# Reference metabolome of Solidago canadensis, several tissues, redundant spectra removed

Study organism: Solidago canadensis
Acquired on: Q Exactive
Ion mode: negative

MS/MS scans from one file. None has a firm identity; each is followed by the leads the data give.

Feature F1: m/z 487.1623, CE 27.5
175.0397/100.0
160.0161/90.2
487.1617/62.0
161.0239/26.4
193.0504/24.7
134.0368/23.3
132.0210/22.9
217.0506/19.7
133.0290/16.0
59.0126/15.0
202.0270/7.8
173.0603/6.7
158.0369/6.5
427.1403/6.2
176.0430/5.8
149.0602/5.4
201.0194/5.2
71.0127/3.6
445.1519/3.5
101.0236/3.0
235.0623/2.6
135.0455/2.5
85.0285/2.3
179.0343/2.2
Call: Tentative formulas, best first: C26H23N4O6- 0.23.

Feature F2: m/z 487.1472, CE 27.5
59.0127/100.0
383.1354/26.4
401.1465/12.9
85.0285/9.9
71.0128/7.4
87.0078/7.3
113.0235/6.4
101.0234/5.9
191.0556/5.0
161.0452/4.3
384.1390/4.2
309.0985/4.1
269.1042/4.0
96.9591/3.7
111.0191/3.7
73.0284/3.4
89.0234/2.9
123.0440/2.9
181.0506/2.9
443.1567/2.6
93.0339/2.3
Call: Mass differences fit C3H2O3 to 401.1465. Tentative formulas, best first: C22H23N4O9- 0.18.

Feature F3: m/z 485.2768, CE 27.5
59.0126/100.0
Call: Tentative formulas, best first: C26H37N4O5- 0.13.
